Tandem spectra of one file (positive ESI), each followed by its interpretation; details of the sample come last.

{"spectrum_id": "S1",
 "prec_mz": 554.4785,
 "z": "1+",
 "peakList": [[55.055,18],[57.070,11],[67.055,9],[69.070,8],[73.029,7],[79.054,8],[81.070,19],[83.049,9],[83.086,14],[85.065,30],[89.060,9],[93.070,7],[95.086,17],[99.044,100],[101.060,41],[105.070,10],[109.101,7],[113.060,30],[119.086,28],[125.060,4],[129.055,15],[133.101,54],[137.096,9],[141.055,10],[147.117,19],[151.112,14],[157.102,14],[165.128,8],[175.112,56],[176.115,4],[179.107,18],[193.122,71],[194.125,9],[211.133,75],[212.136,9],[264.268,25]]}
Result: Ranked ion formulas (unconfirmed): C33H64NO5+ (100% of fragment height). If right, neutral C33H60O5, [M+NH4]+. Under C33H64NO5+: peaks explained: 264.268 C18H34N+, 211.133 C12H19O3+, 193.122 C12H17O2+, 179.107 C11H15O2+, 175.112 C12H15O+, 165.128 C11H17O+, 157.102 C12H13+, 151.112 C10H15O+, 147.117 C11H15+, 141.055 C7H9O3+, 137.096 C9H13O+, 133.101 C10H13+, 129.055 C6H9O3+, 119.086 C9H11+, 113.060 C6H9O2+, 109.101 C8H13+, 105.070 C8H9+, 101.060 C5H9O2+, 99.044 C5H7O2+, 95.086 C7H11+, 93.070 C7H9+, 85.065 C5H9O+, 83.086 C6H11+, 83.049 C5H7O+, 81.070 C6H9+, 79.054 C6H7+, 73.029 C3H5O2+, 69.070 C5H9+, 67.055 C5H7+, 57.070 C4H9+, 55.055 C4H7+. RT = 384 s

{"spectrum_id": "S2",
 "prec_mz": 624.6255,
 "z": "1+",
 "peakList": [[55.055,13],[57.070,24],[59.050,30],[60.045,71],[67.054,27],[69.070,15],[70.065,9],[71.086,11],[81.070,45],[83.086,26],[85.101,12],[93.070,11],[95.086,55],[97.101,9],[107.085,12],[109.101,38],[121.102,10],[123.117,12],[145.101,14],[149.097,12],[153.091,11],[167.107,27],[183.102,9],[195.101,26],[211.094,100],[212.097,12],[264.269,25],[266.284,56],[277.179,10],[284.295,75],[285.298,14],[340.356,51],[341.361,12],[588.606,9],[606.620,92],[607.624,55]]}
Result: Likely the lipid Cer 40:0;O2 (C40H81NO3, [M+H]+). RT = 382 s.
Annotated peaks: 55.055 C4H7+ | 57.070 C4H9+ | 59.050 C3H7O+ | 60.045 C2H6NO+ | 67.054 C5H7+ | 69.070 C5H9+ | 70.065 C4H8N+ | 71.086 C5H11+ | 81.070 C6H9+ | 83.086 C6H11+ | 85.101 C6H13+ | 93.070 C7H9+ | 95.086 C7H11+ | 97.101 C7H13+ | 107.085 C8H11+ | 109.101 C8H13+ | 121.102 C9H13+ | 123.117 C9H15+ | 145.101 C11H13+ | 149.097 C10H13O+ | 153.091 C9H13O2+ | 167.107 C10H15O2+ | 264.269 C18H34N+ | 266.284 C18H36N+ | 284.295 C18H38NO+ | 340.356 C22H46NO+ | 588.606 C40H78NO+ (loss of 2 H2O) | 606.620 C40H80NO2+ (loss of H2O)

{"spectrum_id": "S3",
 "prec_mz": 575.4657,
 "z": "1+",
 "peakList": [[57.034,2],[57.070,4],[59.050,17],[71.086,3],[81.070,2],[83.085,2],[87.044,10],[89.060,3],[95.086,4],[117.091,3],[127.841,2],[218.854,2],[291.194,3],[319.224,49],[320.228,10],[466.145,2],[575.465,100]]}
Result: Tentative composition C34H64NaO5+. Another ion of the same compound would help confirm this. RT = 386 s.
Annotated peaks: 57.034 C3H5O+ | 57.070 C4H9+ | 59.050 C3H7O+ | 71.086 C5H11+ | 81.070 C6H9+ | 83.085 C6H11+ | 87.044 C4H7O2+ | 95.086 C7H11+ | 117.091 C6H13O2+ | 319.224 C18H32NaO3+ | 575.465 C34H64NaO5+ precursor

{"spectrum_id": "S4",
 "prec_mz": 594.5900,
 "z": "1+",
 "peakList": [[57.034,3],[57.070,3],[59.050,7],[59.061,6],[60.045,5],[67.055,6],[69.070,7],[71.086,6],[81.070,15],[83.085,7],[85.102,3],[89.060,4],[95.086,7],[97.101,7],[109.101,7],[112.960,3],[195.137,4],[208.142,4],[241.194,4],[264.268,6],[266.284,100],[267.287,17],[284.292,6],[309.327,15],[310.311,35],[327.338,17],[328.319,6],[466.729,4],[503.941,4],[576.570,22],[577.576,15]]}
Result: Fragments with one fitting formula: 109.101 C8H13+, 97.101 C7H13+, 95.086 C7H11+, 83.085 C6H11+, 81.070 C6H9+, 71.086 C5H11+, 69.070 C5H9+, 67.055 C5H7+, 59.061 C2H7N2+, 59.050 C3H7O+. RT = 385 s

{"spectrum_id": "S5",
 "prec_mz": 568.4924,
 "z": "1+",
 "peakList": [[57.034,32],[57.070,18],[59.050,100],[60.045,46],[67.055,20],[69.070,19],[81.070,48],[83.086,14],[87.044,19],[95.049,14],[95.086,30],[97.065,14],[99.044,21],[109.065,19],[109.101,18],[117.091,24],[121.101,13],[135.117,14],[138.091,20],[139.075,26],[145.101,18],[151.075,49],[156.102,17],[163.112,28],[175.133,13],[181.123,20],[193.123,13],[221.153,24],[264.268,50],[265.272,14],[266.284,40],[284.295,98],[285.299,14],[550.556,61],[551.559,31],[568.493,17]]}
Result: Fragments with one fitting formula: 145.101 C11H13+, 135.117 C10H15+, 121.101 C9H13+, 109.101 C8H13+, 95.086 C7H11+, 87.044 C4H7O2+, 83.086 C6H11+, 81.070 C6H9+, 69.070 C5H9+, 67.055 C5H7+, 60.045 C2H6NO+, 59.050 C3H7O+, 57.070 C4H9+, 57.034 C3H5O+. RT = 381 s

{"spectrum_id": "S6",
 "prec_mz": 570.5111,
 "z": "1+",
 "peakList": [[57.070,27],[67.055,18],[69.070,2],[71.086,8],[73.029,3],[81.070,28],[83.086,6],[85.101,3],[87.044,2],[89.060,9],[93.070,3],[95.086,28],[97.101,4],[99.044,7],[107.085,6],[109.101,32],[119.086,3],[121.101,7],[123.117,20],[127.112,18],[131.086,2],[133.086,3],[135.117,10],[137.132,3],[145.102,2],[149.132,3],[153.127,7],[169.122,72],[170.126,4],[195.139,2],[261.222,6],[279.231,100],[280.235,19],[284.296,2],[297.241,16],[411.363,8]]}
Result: Tentative composition C34H68NO5+. RT = 385 s.
Annotated peaks: 57.070 C4H9+ | 67.055 C5H7+ | 71.086 C5H11+ | 81.070 C6H9+ | 83.086 C6H11+ | 95.086 C7H11+ | 99.044 C5H7O2+ | 107.085 C8H11+ | 109.101 C8H13+ | 121.101 C9H13+ | 123.117 C9H15+ | 127.112 C8H15O+ | 135.117 C10H15+ | 153.127 C10H17O+ | 169.122 C10H17O2+ | 261.222 C18H29O+ | 279.231 C18H31O2+ | 297.241 C18H33O3+

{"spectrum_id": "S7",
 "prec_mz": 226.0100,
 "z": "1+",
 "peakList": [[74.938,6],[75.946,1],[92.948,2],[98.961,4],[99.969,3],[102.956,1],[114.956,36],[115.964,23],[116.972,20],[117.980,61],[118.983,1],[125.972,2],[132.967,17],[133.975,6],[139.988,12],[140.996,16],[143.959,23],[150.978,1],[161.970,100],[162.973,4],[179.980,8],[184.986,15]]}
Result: Reads as inorganic or metal-containing ion. RT = 380 s

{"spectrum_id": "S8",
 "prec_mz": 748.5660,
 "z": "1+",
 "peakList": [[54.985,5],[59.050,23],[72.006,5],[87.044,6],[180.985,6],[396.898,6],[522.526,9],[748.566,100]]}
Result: Tentatively the lipid HexCer 36:2;O2 (C42H79NO8, [M+Na]+). Another ion of the same compound would help confirm this. RT = 382 s.
Annotated peaks: 59.050 C3H7O+ | 87.044 C4H7O2+ | 522.526 C34H68NO2+ | 748.566 C42H79NNaO8+ precursor

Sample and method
Organism or sample type: Homo sapiens
Acquired on: Q Exactive
Study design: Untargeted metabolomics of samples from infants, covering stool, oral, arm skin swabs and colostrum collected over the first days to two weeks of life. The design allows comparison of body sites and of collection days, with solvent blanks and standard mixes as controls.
Time: day 4
Method: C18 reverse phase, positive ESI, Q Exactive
Material: feces
Extract: ethanol-water (9:1)
